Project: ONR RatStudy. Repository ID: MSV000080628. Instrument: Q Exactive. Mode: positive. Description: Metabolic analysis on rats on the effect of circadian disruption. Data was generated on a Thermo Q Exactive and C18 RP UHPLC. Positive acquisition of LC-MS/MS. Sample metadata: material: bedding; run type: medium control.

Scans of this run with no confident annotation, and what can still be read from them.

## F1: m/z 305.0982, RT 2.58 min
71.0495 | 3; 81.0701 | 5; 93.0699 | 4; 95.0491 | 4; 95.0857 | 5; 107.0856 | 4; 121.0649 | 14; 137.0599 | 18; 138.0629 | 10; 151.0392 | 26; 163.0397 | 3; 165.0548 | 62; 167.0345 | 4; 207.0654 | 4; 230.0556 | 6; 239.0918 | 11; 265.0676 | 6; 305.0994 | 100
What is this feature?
Formula candidates: C11H17N2O8+ 0.81. If right, neutral C11H16N2O8, [M+H]+. Under C11H17N2O8+: peaks explained: 265.0676 C8H13N2O8+, 167.0345 C8H7O4+, 165.0548 C9H9O3+, 163.0397 C9H7O3+, 151.0392 C8H7O3+, 137.0599 C8H9O2+, 121.0649 C8H9O+, 107.0856 C8H11+, 95.0857 C7H11+, 95.0491 C6H7O+, 93.0699 C7H9+, 81.0701 C6H9+, 71.0495 C4H7O+. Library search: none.

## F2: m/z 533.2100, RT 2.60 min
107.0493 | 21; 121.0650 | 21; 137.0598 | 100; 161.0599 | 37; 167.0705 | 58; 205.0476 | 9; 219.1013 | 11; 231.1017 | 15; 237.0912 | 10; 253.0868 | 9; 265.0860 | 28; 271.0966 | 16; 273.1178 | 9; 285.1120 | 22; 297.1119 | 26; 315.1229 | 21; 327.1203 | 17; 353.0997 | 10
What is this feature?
Formula: undetermined. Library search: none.

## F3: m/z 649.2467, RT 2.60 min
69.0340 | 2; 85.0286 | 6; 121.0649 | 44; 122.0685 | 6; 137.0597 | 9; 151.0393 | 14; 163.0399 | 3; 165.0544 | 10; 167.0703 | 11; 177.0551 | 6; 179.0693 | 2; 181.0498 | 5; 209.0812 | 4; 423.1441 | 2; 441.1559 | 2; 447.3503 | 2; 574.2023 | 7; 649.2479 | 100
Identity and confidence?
Low-mass fragments fit 85.0286 C4H5O2+, 69.0340 C4H5O+. Formula candidates: C27H41N2O16+ 0.13. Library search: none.

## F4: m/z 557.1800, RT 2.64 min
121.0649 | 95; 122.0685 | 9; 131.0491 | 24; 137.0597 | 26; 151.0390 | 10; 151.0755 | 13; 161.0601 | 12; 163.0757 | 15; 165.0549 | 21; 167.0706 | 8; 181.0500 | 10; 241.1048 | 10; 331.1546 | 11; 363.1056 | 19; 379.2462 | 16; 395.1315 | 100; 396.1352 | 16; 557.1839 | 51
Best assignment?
Ion formula probably C27H30ClN4O7+. (p = 0.59).
Peak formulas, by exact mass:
  m/z 557.1839 precursor
  m/z 363.1056 C13H20ClN4O6+ (loss of C14H10O)
  m/z 241.1048 C10H15N3O4+•
  m/z 167.0706 C9H11O3+
  m/z 163.0757 C10H11O2+
  m/z 161.0601 C10H9O2+
  m/z 131.0491 C9H7O+
  m/z 121.0649 C8H9O+

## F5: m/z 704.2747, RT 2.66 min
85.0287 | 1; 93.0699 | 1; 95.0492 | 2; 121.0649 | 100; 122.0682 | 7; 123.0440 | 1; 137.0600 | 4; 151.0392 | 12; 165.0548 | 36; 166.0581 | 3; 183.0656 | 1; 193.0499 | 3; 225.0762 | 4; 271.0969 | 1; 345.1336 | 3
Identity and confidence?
Likely Nuezhenide, CC=C1C(OC2OC(CO)C(O)C(O)C2O)OC=C(C(=O)OC)C1CC(=O)OCC1OC(OCCc2ccc(O)cc2)C(O)C(O)C1O or a close isomer (C31H42O17, [M+NH4]+). (p = 0.89).
Candidates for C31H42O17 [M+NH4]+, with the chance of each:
  Nuezhenide, CC=C1C(OC2OC(CO)C(O)C(O)C2O)OC=C(C(=O)OC)C1CC(=O)OCC1OC(OCCc2ccc(O)cc2)C(O)C(O)C1O 20%
  Excelsioside O-glucopyranoside, CC=C1C(OC2OC(CO)C(O)C(O)C2O)OC=C(C(=O)OC)C1CC(=O)Oc1ccc(CCOC2OC(CO)C(O)C(O)C2O)cc1 19%
  C=CC1C(OC2OC(COC3OC(CO)C(O)C(O)C3O)C(O)C(O)C2O)OC=C(C(=O)OC)C1CC(=O)OCCc1ccc(O)cc1 4%
  not listed 57%
Peak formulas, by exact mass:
  m/z 225.0762 C11H13O5+
  m/z 165.0548 C9H9O3+
  m/z 151.0392 C8H7O3+
  m/z 121.0649 C8H9O+

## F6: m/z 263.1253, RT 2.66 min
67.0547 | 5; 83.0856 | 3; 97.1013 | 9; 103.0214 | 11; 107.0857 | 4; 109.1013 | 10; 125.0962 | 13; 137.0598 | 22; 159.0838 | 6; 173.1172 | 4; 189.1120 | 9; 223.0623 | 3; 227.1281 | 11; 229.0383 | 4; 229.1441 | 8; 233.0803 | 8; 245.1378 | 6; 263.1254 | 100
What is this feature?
Ion formula probably C13H20NaO4+. (p = 0.57).
Peak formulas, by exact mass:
  m/z 263.1254 precursor
  m/z 227.1281 C12H19O4+ (loss of CHNa)
  m/z 189.1120 C9H17O4+ (loss of C4H3Na)
  m/z 173.1172 C9H17O3+ (loss of C4H3NaO)
  m/z 137.0598 C8H9O2+ (loss of C5H11NaO2)
  m/z 125.0962 C8H13O+ (loss of C5H7NaO3)
  m/z 109.1013 C8H13+ (loss of C5H7NaO4)
  m/z 107.0857 C8H11+ (loss of C5H9NaO4)
  m/z 97.1013 C7H13+ (loss of C6H7NaO4)
  m/z 83.0856 C6H11+ (loss of C7H9NaO4)
  m/z 67.0547 C5H7+ (loss of C8H13NaO4)

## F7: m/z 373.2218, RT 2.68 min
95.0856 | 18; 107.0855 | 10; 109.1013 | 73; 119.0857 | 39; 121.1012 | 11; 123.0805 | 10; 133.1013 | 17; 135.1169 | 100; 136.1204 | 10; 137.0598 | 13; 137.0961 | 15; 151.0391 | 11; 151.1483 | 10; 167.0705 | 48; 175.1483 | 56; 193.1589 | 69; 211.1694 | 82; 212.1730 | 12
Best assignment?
C19H33O7+; most likely C19H32O7 as [M+H]+. No structure assigned. (p = 0.96).
Candidates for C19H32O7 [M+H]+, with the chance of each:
  CC1=CC(=O)CC(C)(C)C1CCC(C)OC1OC(CO)C(O)C(O)C1O 12%
  not listed 88%
Peak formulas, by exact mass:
  m/z 211.1694 C13H23O2+ (loss of C6H10O5)
  m/z 193.1589 C13H21O+ (loss of C6H12O6)
  m/z 175.1483 C13H19+ (loss of C6H14O7)
  m/z 167.0705 C9H11O3+
  m/z 151.1483 C11H19+
  m/z 151.0391 C8H7O3+
  m/z 137.0961 C9H13O+
  m/z 137.0598 C8H9O2+
  m/z 135.1169 C10H15+
  m/z 133.1013 C10H13+
  m/z 123.0805 C8H11O+
  m/z 121.1012 C9H13+
  m/z 119.0857 C9H11+
  m/z 109.1013 C8H13+
  m/z 107.0855 C8H11+
  m/z 95.0856 C7H11+

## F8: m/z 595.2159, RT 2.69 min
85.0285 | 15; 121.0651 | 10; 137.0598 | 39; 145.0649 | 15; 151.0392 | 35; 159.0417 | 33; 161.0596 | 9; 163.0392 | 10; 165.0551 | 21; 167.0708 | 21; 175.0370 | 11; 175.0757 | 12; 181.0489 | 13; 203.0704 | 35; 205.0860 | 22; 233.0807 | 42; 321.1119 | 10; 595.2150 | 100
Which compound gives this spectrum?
C30H36NaO11+; most likely C30H36O11 as [M+Na]+. No structure assigned. This scan alone may not settle the call. (p = 0.79).
Candidates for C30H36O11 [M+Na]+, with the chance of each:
  COc1cc(C(O)C(CO)Oc2ccc(C(O)C(CO)Oc3ccc(C=CCO)cc3OC)cc2OC)ccc1O (in silico) 9%
  COc1cc(C(O)C(CO)Oc2c(OC)cc(C3Oc4c(O)cc(CCCO)cc4C3CO)cc2OC)ccc1O (in silico) 5%
  not listed 86%
Peak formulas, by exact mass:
  m/z 595.2150 precursor
  m/z 233.0807 C13H13O4+
  m/z 205.0860 C12H13O3+
  m/z 203.0704 C12H11O3+
  m/z 181.0489 C9H9O4+
  m/z 175.0757 C11H11O2+
  m/z 175.0370 C8H8NaO3+
  m/z 167.0708 C9H11O3+
  m/z 165.0551 C9H9O3+
  m/z 163.0392 C9H7O3+
  m/z 161.0596 C10H9O2+
  m/z 159.0417 C8H8NaO2+
  m/z 151.0392 C8H7O3+
  m/z 145.0649 C10H9O+
  m/z 137.0598 C8H9O2+
  m/z 121.0651 C8H9O+
  m/z 85.0285 C4H5O2+

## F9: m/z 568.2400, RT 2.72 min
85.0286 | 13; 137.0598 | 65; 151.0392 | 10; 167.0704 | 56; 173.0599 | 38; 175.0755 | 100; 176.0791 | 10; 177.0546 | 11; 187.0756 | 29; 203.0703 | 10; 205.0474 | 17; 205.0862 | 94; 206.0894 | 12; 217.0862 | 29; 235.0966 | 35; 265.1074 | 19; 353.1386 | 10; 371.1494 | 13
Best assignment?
[M+NH4]+ of C27H34O12; a weak lead is Isoeucommin A, COc1cc(C2OCC3C(c4cc(OC)c(O)c(OC)c4)OCC23)ccc1OC1OC(CO)C(O)C(O)C1O or something close to it. (p = 0.52).
Candidates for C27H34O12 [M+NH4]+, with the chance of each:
  Isoeucommin A, COc1cc(C2OCC3C(c4cc(OC)c(O)c(OC)c4)OCC23)ccc1OC1OC(CO)C(O)C(O)C1O 26%
  Eucommin A, COc1cc(C2OCC3C(c4cc(OC)c(OC5OC(CO)C(O)C(O)C5O)c(OC)c4)OCC23)ccc1O 11%
  not listed 63%
Peak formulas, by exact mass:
  m/z 371.1494 C21H23O6+ (loss of C6H15NO6)
  m/z 265.1074 C14H17O5+
  m/z 235.0966 C13H15O4+
  m/z 217.0862 C13H13O3+
  m/z 205.0862 C12H13O3+
  m/z 203.0703 C12H11O3+
  m/z 187.0756 C12H11O2+
  m/z 177.0546 C10H9O3+
  m/z 175.0755 C11H11O2+
  m/z 173.0599 C11H9O2+
  m/z 167.0704 C9H11O3+
  m/z 151.0392 C8H7O3+
  m/z 137.0598 C8H9O2+
  m/z 85.0286 C4H5O2+

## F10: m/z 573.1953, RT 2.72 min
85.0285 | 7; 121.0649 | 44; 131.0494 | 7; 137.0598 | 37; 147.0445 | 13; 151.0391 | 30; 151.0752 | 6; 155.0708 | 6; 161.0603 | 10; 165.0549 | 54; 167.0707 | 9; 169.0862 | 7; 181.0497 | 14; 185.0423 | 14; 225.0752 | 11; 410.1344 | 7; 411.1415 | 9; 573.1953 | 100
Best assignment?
Ion formula probably C27H34NaO12+. (p = 0.67).
Candidates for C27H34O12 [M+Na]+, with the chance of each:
  COc1cc(O)c(C2OCC3C(c4ccc(OC5OC(CO)C(O)C(O)C5O)c(OC)c4)OCC23)cc1OC (in silico) 11%
  not listed 89%
Peak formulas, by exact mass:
  m/z 573.1953 precursor
  m/z 411.1415 C21H24NaO7+ (loss of C6H10O5)
  m/z 410.1344 C21H23NaO7+•
  m/z 225.0752 C11H13O5+
  m/z 185.0423 C6H10NaO5+
  m/z 181.0497 C9H9O4+
  m/z 169.0862 C9H13O3+
  m/z 167.0707 C9H11O3+
  m/z 165.0549 C9H9O3+
  m/z 161.0603 C10H9O2+
  m/z 155.0708 C8H11O3+
  m/z 151.0752 C9H11O2+
  m/z 151.0391 C8H7O3+
  m/z 147.0445 C9H7O2+
  m/z 137.0598 C8H9O2+
  m/z 131.0494 C9H7O+
  m/z 121.0649 C8H9O+
  m/z 85.0285 C4H5O2+

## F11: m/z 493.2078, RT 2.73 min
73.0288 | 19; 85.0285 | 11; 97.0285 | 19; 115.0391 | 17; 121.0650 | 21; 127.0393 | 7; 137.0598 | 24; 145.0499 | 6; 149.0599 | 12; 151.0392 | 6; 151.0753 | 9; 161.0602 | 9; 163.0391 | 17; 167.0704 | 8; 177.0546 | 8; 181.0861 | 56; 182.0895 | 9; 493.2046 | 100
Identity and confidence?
Ion formula probably C25H33O10+. (p = 0.56).
Peak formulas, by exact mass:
  m/z 493.2046 precursor
  m/z 181.0861 C10H13O3+
  m/z 177.0546 C10H9O3+
  m/z 167.0704 C9H11O3+
  m/z 163.0391 C9H7O3+
  m/z 161.0602 C10H9O2+
  m/z 151.0753 C9H11O2+
  m/z 151.0392 C8H7O3+
  m/z 149.0599 C9H9O2+
  m/z 145.0499 C6H9O4+
  m/z 137.0598 C8H9O2+
  m/z 127.0393 C6H7O3+
  m/z 121.0650 C8H9O+
  m/z 115.0391 C5H7O3+
  m/z 97.0285 C5H5O2+
  m/z 85.0285 C4H5O2+
  m/z 73.0288 C3H5O2+

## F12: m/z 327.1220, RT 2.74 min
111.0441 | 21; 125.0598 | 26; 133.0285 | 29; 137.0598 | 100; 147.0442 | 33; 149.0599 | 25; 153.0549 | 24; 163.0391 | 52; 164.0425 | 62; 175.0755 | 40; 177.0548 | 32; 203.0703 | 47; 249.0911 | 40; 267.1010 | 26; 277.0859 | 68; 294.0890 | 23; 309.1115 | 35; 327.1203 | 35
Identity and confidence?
C19H19O5+; most likely C19H18O5 as [M+H]+. No structure assigned. (p = 0.75).
Candidates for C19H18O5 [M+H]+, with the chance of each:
  COc1cc(C2Cc3cc(C=CC=O)cc(OC)c3O2)ccc1O 29%
  1,5-Bis(4-hydroxy-3-methoxyphenyl)-1,4-pentadien-3-one, COc1cc(C=CC(=O)C=Cc2ccc(O)c(OC)c2)ccc1O 6%
  1,5-bis(2-hydroxy-3-methoxyphenyl)penta-1,4-dien-3-one, COc1cccc(C=CC(=O)C=Cc2cccc(OC)c2O)c1O 3%
  not listed 62%
Peak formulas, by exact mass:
  m/z 327.1203 precursor
  m/z 309.1115 C19H17O4+ (loss of H2O)
  m/z 294.0890 C18H14O4+•
  m/z 277.0859 C18H13O3+ (loss of CH6O2)
  m/z 267.1010 C17H15O3+ (loss of C2H4O2)
  m/z 249.0911 C17H13O2+ (loss of C2H6O3)
  m/z 203.0703 C12H11O3+ (loss of C7H8O2)
  m/z 177.0548 C10H9O3+ (loss of C9H10O2)
  m/z 175.0755 C11H11O2+ (loss of C8H8O3)
  m/z 163.0391 C9H7O3+ (loss of C10H12O2)
  m/z 153.0549 C8H9O3+ (loss of C11H10O2)
  m/z 149.0599 C9H9O2+ (loss of C10H10O3)
  m/z 147.0442 C9H7O2+ (loss of C10H12O3)
  m/z 137.0598 C8H9O2+ (loss of C11H10O3)
  m/z 133.0285 C8H5O2+ (loss of C11H14O3)
  m/z 125.0598 C7H9O2+
  m/z 111.0441 C6H7O2+

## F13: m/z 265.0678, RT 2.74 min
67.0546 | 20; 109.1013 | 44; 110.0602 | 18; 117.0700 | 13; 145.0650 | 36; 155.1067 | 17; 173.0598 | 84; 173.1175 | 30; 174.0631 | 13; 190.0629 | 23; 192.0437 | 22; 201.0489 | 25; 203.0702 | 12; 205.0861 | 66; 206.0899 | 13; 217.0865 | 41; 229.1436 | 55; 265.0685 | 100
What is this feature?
Low-mass fragments fit 109.1013 C8H13+, 67.0546 C5H7+. Formula: undetermined. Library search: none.

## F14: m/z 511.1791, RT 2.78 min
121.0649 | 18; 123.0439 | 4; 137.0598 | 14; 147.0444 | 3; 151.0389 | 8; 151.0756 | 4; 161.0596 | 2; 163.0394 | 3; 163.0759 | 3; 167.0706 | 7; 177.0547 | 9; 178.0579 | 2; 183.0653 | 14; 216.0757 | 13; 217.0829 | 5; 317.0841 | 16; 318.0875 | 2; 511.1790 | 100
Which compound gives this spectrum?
Formula: undetermined. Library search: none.

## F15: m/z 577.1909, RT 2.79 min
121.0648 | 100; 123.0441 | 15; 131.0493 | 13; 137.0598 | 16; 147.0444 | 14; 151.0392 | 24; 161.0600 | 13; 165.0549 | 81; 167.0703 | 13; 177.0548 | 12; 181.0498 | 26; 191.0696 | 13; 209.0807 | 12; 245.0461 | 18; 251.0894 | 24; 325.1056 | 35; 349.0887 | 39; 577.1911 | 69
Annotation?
Ion formula probably C28H33O13+. (p = 0.57).
Peak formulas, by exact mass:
  m/z 577.1911 precursor
  m/z 325.1056 C19H17O5+
  m/z 245.0461 C13H9O5+
  m/z 209.0807 C11H13O4+
  m/z 191.0696 C11H11O3+
  m/z 181.0498 C9H9O4+
  m/z 177.0548 C10H9O3+
  m/z 167.0703 C9H11O3+
  m/z 165.0549 C9H9O3+
  m/z 161.0600 C10H9O2+
  m/z 151.0392 C8H7O3+
  m/z 147.0444 C9H7O2+
  m/z 137.0598 C8H9O2+
  m/z 131.0493 C9H7O+
  m/z 123.0441 C7H7O2+
  m/z 121.0648 C8H9O+

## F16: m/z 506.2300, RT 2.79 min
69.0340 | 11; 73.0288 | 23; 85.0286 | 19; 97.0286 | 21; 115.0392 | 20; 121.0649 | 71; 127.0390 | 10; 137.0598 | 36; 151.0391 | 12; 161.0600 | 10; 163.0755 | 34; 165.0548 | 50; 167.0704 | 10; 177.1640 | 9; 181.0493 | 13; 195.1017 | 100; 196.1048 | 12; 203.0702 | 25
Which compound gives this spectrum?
Low-mass fragments fit 115.0392 C5H7O3+, 97.0286 C5H5O2+, 85.0286 C4H5O2+, 73.0288 C3H5O2+, 69.0340 C4H5O+. Formula: undetermined. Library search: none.

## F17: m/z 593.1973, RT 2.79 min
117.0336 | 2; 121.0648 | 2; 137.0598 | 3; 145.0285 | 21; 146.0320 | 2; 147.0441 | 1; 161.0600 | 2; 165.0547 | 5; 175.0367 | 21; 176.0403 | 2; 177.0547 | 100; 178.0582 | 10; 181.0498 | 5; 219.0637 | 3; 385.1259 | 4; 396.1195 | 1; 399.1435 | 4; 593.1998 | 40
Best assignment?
Ion formula probably C30H34NaO11+. This scan alone may not settle the call. (p = 0.60).
Peak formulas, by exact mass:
  m/z 593.1998 precursor
  m/z 385.1259 C19H22NaO7+
  m/z 181.0498 C9H9O4+
  m/z 177.0547 C10H9O3+
  m/z 175.0367 C8H8NaO3+
  m/z 165.0547 C9H9O3+
  m/z 145.0285 C9H5O2+

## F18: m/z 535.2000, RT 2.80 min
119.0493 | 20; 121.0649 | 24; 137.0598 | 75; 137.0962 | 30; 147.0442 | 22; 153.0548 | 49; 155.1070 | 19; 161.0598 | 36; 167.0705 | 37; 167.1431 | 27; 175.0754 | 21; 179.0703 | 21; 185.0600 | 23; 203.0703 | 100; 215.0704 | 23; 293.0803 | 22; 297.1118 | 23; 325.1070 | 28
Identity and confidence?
Ion formula probably C30H31O9+. (p = 0.81).
Candidates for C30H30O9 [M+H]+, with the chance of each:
  COc1cc(C2Oc3c(OC)cc(C4Oc5c(OC)cc(C=CC=O)cc5C4CO)cc3C2CO)ccc1O 20%
  not listed 80%
Peak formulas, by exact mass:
  m/z 325.1070 C19H17O5+
  m/z 297.1118 C18H17O4+
  m/z 293.0803 C18H13O4+
  m/z 215.0704 C13H11O3+
  m/z 203.0703 C12H11O3+
  m/z 185.0600 C12H9O2+
  m/z 179.0703 C10H11O3+
  m/z 175.0754 C11H11O2+
  m/z 167.1431 C11H19O+
  m/z 167.0705 C9H11O3+
  m/z 161.0598 C10H9O2+
  m/z 155.1070 C9H15O2+
  m/z 153.0548 C8H9O3+
  m/z 147.0442 C9H7O2+
  m/z 137.0962 C9H13O+
  m/z 137.0598 C8H9O2+
  m/z 121.0649 C8H9O+
  m/z 119.0493 C8H7O+

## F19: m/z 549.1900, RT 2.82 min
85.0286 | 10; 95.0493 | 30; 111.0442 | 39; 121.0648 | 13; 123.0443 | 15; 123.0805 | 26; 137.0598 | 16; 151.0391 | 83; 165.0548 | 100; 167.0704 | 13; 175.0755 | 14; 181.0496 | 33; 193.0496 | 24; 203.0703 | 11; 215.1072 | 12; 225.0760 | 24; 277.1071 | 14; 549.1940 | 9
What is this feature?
Low-mass fragments fit 123.0443 C7H7O2+, 85.0286 C4H5O2+. Formula candidates: C34H29O7+ 0.40. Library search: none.

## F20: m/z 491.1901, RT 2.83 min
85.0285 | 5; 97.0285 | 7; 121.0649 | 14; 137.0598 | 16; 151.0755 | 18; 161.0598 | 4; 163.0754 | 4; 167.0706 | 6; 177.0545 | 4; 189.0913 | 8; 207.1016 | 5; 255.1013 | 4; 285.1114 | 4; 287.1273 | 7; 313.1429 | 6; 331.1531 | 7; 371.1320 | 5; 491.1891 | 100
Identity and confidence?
Formula candidates: C25H31O10+ 0.57. Under C25H31O10+: main product ions: 371.1320 C17H23O9+, 331.1531 C19H23O5+, 313.1429 C19H21O4+, 287.1273 C17H19O4+, 285.1114 C17H17O4+, 255.1013 C16H15O3+, 207.1016 C12H15O3+, 189.0913 C12H13O2+, 177.0545 C10H9O3+, 167.0706 C9H11O3+, 163.0754 C10H11O2+, 161.0598 C10H9O2+, 151.0755 C9H11O2+, 137.0598 C8H9O2+, 121.0649 C8H9O+, 97.0285 C5H5O2+, 85.0285 C4H5O2+. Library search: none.

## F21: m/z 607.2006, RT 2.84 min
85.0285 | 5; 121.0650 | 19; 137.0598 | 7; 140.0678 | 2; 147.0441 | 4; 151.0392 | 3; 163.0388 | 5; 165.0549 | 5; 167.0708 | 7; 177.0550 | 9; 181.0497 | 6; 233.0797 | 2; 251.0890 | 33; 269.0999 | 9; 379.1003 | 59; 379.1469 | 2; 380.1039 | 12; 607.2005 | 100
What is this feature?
Ion formula probably C27H36NaO14+. Class: Prenol lipids. (p = 0.88).
Peak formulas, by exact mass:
  m/z 607.2005 precursor
  m/z 379.1003 C16H20NaO9+
  m/z 269.0999 C11H18NaO6+
  m/z 251.0890 C11H16NaO5+
  m/z 181.0497 C9H9O4+
  m/z 177.0550 C10H9O3+
  m/z 167.0708 C9H11O3+
  m/z 165.0549 C9H9O3+
  m/z 163.0388 C9H7O3+
  m/z 151.0392 C8H7O3+
  m/z 147.0441 C9H7O2+
  m/z 137.0598 C8H9O2+
  m/z 121.0650 C8H9O+
  m/z 85.0285 C4H5O2+

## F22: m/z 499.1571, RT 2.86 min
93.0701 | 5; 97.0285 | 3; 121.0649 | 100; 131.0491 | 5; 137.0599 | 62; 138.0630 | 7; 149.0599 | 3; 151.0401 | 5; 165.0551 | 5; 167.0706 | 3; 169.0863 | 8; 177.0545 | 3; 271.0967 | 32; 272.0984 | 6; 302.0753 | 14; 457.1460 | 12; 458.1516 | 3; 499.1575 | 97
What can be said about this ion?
C24H28NaO10+; most likely C24H28O10 as [M+Na]+. No structure assigned. (p = 0.85).
Peak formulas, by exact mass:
  m/z 499.1575 precursor
  m/z 457.1460 C22H26NaO9+ (loss of C2H2O)
  m/z 302.0753 C14H15NaO6+•
  m/z 271.0967 C16H15O4+
  m/z 169.0863 C9H13O3+
  m/z 165.0551 C9H9O3+
  m/z 137.0599 C8H9O2+
  m/z 131.0491 C9H7O+
  m/z 121.0649 C8H9O+
  m/z 93.0701 C7H9+

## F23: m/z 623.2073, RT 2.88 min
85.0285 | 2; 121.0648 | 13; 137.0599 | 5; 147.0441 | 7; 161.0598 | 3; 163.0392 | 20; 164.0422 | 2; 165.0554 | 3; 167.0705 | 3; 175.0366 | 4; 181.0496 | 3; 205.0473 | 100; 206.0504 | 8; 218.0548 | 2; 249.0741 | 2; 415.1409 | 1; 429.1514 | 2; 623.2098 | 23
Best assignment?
C31H36NaO12+; most likely C31H36O12 as [M+Na]+. No structure assigned. (p = 0.86).
Peak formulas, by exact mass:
  m/z 623.2098 precursor
  m/z 205.0473 C9H10NaO4+
  m/z 175.0366 C8H8NaO3+
  m/z 163.0392 C9H7O3+
  m/z 147.0441 C9H7O2+
  m/z 137.0599 C8H9O2+
  m/z 121.0648 C8H9O+

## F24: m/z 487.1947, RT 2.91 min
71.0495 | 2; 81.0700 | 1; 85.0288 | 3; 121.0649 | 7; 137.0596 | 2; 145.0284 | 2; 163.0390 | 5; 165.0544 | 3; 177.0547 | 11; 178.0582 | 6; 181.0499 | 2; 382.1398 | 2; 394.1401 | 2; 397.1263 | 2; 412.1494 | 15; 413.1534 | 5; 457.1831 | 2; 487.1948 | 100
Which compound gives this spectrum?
Precursor loses CH2O to 457.1831. Low-mass fragments fit 85.0288 C4H5O2+, 81.0700 C6H9+, 71.0495 C4H7O+. Formula: undetermined. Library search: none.

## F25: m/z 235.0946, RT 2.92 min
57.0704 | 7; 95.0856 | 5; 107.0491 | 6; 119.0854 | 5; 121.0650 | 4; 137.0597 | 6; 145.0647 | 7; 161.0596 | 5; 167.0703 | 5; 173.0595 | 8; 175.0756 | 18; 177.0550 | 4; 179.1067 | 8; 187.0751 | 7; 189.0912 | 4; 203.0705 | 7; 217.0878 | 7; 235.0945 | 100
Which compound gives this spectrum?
Ion formula probably C11H16NaO4+. This ion alone may not settle the call. (p = 0.84).
Peak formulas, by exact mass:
  m/z 235.0945 precursor
  m/z 175.0756 C11H11O2+ (loss of H5NaO2)
  m/z 167.0703 C9H11O3+ (loss of C2H5NaO)
  m/z 161.0596 C10H9O2+ (loss of CH7NaO2)
  m/z 145.0647 C10H9O+ (loss of CH7NaO3)
  m/z 137.0597 C8H9O2+ (loss of C3H7NaO2)
  m/z 121.0650 C8H9O+ (loss of C3H7NaO3)
  m/z 119.0854 C9H11+ (loss of C2H5NaO4)
  m/z 107.0491 C7H7O+ (loss of C4H9NaO3)
  m/z 95.0856 C7H11+ (loss of C4H5NaO4)
  m/z 57.0704 C4H9+ (loss of C7H7NaO4)
